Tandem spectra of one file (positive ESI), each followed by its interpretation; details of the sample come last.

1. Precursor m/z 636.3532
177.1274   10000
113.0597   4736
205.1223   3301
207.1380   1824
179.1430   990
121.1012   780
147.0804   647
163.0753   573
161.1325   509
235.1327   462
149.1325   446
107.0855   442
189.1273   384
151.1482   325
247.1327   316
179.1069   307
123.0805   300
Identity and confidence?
Tentative composition C37H50NO8+. This ion alone may not settle the call. (p = 0.58). Observed at 6.6 min.
Annotated peaks: 235.1327: C14H19O3+; 207.1380: C13H19O2+; 205.1223: C13H17O2+; 179.1430: C12H19O+; 177.1274: C12H17O+; 163.0753: C10H11O2+; 161.1325: C12H17+; 149.1325: C11H17+; 147.0804: C10H11O+; 121.1012: C9H13+; 113.0597: C6H9O2+; 107.0855: C8H11+

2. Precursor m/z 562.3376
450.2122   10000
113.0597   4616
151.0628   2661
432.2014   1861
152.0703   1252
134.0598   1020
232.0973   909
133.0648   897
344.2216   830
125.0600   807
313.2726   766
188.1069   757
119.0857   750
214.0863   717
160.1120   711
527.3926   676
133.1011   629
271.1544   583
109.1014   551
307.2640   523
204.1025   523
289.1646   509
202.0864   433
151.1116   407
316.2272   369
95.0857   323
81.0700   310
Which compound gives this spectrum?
Tentative composition C31H48NO8+. (p = 0.53). Observed at 6.6 min.
Annotated peaks: 450.2122: C23H32NO8+; 432.2014: C23H30NO7+; 344.2216: C21H30NO3+; 313.2726: C19H37O3+; 307.2640: C20H35O2+; 289.1646: C14H25O6+; 271.1544: C14H23O5+; 232.0973: C13H14NO3+; 214.0863: C13H12NO2+; 204.1025: C12H14NO2+; 202.0864: C12H12NO2+; 188.1069: C12H14NO+; 160.1120: C11H14N+; 152.0703: C8H10NO2+; 151.1116: C10H15O+; 151.0628: C8H9NO2+•; 134.0598: C8H8NO+; 133.1011: C10H13+; 133.0648: C9H9O+; 125.0600: C7H9O2+; 119.0857: C9H11+; 113.0597: C6H9O2+; 109.1014: C8H13+

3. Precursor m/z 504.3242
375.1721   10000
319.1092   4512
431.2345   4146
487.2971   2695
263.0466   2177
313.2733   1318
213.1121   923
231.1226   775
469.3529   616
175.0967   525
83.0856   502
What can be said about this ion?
[M+NH4]+ of C29H43O4P; best candidate, uncertain: CC(C)(C)c1cc2c(c(C(C)(C)C)c1)OP(=O)(O)Oc1c(cc(C(C)(C)C)cc1C(C)(C)C)C2. (p = 0.62). Observed at 6.6 min.
Possible structures for C29H43O4P [M+NH4]+ (probability): CC(C)(C)c1cc2c(c(C(C)(C)C)c1)OP(=O)(O)Oc1c(cc(C(C)(C)C)cc1C(C)(C)C)C2: 0.62; other: 0.38
Annotated peaks: 487.2971: C29H44O4P+ (loss of NH3); 431.2345: C25H36O4P+ (loss of C4H11N); 375.1721: C21H28O4P+; 319.1092: C17H20O4P+; 263.0466: C13H12O4P+; 83.0856: C6H11+

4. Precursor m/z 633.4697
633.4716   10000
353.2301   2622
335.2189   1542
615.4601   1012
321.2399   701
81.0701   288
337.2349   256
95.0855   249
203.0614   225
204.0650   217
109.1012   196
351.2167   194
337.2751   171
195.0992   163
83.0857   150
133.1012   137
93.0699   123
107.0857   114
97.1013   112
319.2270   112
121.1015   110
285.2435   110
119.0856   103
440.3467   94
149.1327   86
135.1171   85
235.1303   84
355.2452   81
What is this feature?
Ion C36H66NaO7+, likely [M+Na]+ of C36H66O7; structure open. (p = 0.84). Observed at 6.7 min.
Possible structures for C36H66O7 [M+Na]+ (probability): CCCCCCC(O)CC=CCCCCCCCC(=O)OOOC(=O)CCCCCCCC=CCC(O)CCCCCC: 0.17; CCCCCC=CCC(O)C(O)CCCCCCCC(=O)OOC(=O)CCCCCCCC=CCC(O)CCCCCC (in silico): 0.13; other: 0.70
Annotated peaks: 633.4716: C36H66NaO7+ precursor; 615.4601: C36H64NaO6+ (loss of H2O); 353.2301: C18H34NaO5+; 351.2167: C20H31O5+; 337.2751: C21H37O3+; 337.2349: C18H34NaO4+; 335.2189: C18H32NaO4+; 321.2399: C18H34NaO3+; 319.2270: C20H31O3+; 285.2435: C17H33O3+; 195.0992: C9H16NaO3+; 133.1012: C10H13+; 121.1015: C9H13+; 109.1012: C8H13+; 107.0857: C8H11+; 97.1013: C7H13+; 95.0855: C7H11+; 93.0699: C7H9+; 83.0857: C6H11+; 81.0701: C6H9+

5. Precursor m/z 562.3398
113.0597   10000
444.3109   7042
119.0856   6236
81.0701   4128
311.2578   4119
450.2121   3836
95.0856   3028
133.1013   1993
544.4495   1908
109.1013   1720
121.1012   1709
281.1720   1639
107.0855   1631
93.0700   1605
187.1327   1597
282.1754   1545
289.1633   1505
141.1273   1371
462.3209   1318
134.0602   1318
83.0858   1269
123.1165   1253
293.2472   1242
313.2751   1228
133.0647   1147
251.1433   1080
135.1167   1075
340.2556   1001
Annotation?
Low-mass fragments fit 141.1273 C9H17O+, 135.1167 C10H15+, 133.1013 C10H13+, 123.1165 C9H15+, 121.1012 C9H13+, 119.0856 C9H11+, 113.0597 C6H9O2+, 109.1013 C8H13+, 107.0855 C8H11+, 95.0856 C7H11+, 93.0700 C7H9+, 83.0858 C6H11+, 81.0701 C6H9+. Observed at 6.7 min.

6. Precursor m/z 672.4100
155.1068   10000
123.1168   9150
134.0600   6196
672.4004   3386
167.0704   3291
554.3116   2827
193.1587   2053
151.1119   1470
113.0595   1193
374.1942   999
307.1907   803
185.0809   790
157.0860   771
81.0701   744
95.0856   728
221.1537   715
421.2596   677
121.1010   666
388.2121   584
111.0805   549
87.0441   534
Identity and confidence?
Candidate ion formulas, none certain: C38H58NO9+, score 0.61. Under C38H58NO9+: assigned ions: 554.3116 C32H44NO7+, 421.2596 C24H37O6+, 388.2121 C22H30NO5+, 307.1907 C18H27O4+, 221.1537 C14H21O2+, 193.1587 C13H21O+, 185.0809 C9H13O4+, 167.0704 C9H11O3+, 157.0860 C8H13O3+, 155.1068 C9H15O2+, 151.1119 C10H15O+, 134.0600 C8H8NO+, 123.1168 C9H15+, 121.1010 C9H13+, 113.0595 C6H9O2+, 111.0805 C7H11O+, 95.0856 C7H11+, 87.0441 C4H7O2+, 81.0701 C6H9+. Observed at 6.7 min.

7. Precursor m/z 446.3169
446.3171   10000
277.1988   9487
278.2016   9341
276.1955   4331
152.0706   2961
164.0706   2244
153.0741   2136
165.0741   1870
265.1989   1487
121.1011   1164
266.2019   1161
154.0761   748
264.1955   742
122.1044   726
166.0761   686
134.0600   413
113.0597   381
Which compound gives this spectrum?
Low-mass fragments fit 152.0706 C8H10NO2+, 121.1011 C9H13+. Observed at 6.8 min.

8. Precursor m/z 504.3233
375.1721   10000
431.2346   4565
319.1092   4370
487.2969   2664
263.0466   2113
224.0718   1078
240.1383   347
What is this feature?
[M+NH4]+ of C29H43O4P; best candidate, uncertain: CC(C)(C)c1cc2c(c(C(C)(C)C)c1)OP(=O)(O)Oc1c(cc(C(C)(C)C)cc1C(C)(C)C)C2. (p = 0.63). Observed at 6.8 min.
Possible structures for C29H43O4P [M+NH4]+ (probability): CC(C)(C)c1cc2c(c(C(C)(C)C)c1)OP(=O)(O)Oc1c(cc(C(C)(C)C)cc1C(C)(C)C)C2: 0.63; other: 0.37
Annotated peaks: 487.2969: C29H44O4P+ (loss of NH3); 431.2346: C25H36O4P+ (loss of C4H11N); 375.1721: C21H28O4P+; 319.1092: C17H20O4P+; 263.0466: C13H12O4P+

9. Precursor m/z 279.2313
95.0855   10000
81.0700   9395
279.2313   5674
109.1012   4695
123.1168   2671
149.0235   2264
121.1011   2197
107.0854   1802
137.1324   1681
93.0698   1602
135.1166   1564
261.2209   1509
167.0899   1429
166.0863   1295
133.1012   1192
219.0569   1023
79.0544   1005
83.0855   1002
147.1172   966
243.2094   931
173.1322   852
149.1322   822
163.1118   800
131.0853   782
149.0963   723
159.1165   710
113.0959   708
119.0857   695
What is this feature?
Probably FA 18:3, C18H30O2, as [M+H]+. (p = 0.81). Observed at 7.0 min.
Annotated peaks: 279.2313: C18H31O2+ precursor; 261.2209: C18H29O+ (loss of H2O); 163.1118: C11H15O+; 149.1322: C11H17+; 149.0963: C10H13O+; 147.1172: C11H15+; 137.1324: C10H17+; 135.1166: C10H15+; 133.1012: C10H13+; 131.0853: C10H11+; 123.1168: C9H15+; 121.1011: C9H13+; 119.0857: C9H11+; 113.0959: C7H13O+; 109.1012: C8H13+; 107.0854: C8H11+; 95.0855: C7H11+; 93.0698: C7H9+; 83.0855: C6H11+; 81.0700: C6H9+; 79.0544: C6H7+

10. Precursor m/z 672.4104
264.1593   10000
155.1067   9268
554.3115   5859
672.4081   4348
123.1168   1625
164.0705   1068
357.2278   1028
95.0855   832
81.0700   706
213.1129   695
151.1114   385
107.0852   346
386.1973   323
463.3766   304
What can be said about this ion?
Candidate ion formulas, none certain: C38H58NO9+, score 0.60. Under C38H58NO9+: main product ions: 554.3115 C32H44NO7+, 357.2278 C19H33O6+, 264.1593 C15H22NO3+, 213.1129 C11H17O4+, 164.0705 C9H10NO2+, 155.1067 C9H15O2+, 123.1168 C9H15+, 95.0855 C7H11+, 81.0700 C6H9+. Observed at 7.1 min.

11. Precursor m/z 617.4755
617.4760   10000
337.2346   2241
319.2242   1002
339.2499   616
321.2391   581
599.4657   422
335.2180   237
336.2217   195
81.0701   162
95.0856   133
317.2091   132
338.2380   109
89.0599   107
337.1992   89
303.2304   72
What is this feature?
Ion C36H66NaO6+, likely [M+Na]+ of C36H66O6; structure open. A better scan would help confirm this. (p = 0.89). Observed at 7.1 min.
Annotated peaks: 617.4760: C36H66NaO6+ precursor; 599.4657: C36H64NaO5+ (loss of H2O); 339.2499: C18H36NaO4+; 337.2346: C18H34NaO4+; 335.2180: C18H32NaO4+; 321.2391: C18H34NaO3+; 319.2242: C18H32NaO3+; 317.2091: C18H30NaO3+; 95.0856: C7H11+; 81.0701: C6H9+

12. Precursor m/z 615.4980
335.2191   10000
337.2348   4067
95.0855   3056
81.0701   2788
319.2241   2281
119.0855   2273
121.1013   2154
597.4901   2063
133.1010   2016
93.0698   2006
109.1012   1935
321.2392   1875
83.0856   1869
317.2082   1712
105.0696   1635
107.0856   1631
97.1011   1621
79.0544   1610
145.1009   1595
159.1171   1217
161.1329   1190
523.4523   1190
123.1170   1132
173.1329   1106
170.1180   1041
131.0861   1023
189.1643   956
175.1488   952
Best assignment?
Low-mass fragments fit 173.1329 C13H17+, 170.1180 C9H16NO2+, 161.1329 C12H17+, 159.1171 C12H15+, 145.1009 C11H13+, 133.1010 C10H13+, 131.0861 C10H11+, 123.1170 C9H15+, 121.1013 C9H13+, 119.0855 C9H11+, 109.1012 C8H13+, 107.0856 C8H11+, 105.0696 C8H9+, 97.1011 C7H13+, 95.0855 C7H11+, 93.0698 C7H9+, 83.0856 C6H11+, 81.0701 C6H9+, 79.0544 C6H7+. Observed at 7.2 min.

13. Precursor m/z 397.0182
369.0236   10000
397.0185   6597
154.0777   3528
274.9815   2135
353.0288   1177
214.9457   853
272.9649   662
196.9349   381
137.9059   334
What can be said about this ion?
Neutral losses: CO to 369.0236, CO2 to 353.0288. Candidate ion formulas, none certain: C19H14BrN2O3+, score 0.28. Observed at 7.3 min.

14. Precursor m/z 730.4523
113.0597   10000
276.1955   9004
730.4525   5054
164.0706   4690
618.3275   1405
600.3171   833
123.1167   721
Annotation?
Candidate ion formulas, none certain: C41H64NO10+, score 0.73. Under C41H64NO10+: assigned ions: 618.3275 C33H48NO10+, 600.3171 C33H46NO9+, 276.1955 C17H26NO2+, 164.0706 C9H10NO2+, 123.1167 C9H15+, 113.0597 C6H9O2+. Observed at 7.3 min.

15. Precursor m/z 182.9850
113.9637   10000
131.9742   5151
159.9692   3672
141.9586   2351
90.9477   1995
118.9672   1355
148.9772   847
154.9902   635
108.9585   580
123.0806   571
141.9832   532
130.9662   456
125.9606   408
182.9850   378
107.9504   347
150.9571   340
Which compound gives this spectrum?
Reads as inorganic or metal-containing ion. (p = 0.80). Observed at 7.4 min.

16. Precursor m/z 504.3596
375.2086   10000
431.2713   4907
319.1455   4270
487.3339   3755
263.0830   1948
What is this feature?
Tentative composition C30H51NO3P+. This ion alone may not settle the call. (p = 0.87). Observed at 7.5 min.
Annotated peaks: 487.3339: C30H48O3P+ (loss of NH3); 431.2713: C26H40O3P+ (loss of C4H11N); 375.2086: C22H32O3P+; 319.1455: C18H24O3P+; 263.0830: C14H16O3P+

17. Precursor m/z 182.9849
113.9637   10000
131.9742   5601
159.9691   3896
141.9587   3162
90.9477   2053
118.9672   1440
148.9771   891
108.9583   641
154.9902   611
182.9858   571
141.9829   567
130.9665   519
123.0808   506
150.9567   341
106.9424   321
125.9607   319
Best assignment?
Reads as inorganic or metal-containing ion. (p = 0.80). Observed at 7.5 min.

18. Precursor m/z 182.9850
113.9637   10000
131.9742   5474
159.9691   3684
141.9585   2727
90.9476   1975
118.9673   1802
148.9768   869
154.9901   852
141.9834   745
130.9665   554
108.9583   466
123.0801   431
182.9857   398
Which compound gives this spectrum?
Reads as inorganic or metal-containing ion. (p = 0.80). Observed at 7.6 min.

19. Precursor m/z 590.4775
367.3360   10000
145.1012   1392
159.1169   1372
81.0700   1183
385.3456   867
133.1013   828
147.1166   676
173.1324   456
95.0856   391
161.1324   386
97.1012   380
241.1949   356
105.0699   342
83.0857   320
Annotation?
Tentative composition C34H65NNaO5+. This ion alone may not settle the call. Observed at 7.6 min.

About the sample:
Sample origin: Homo sapiens
MS platform: Q Exactive
Sample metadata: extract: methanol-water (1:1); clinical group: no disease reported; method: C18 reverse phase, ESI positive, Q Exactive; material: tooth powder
Data set: phase2 1000 teeth
Keywords: Teeth, Stains
Repository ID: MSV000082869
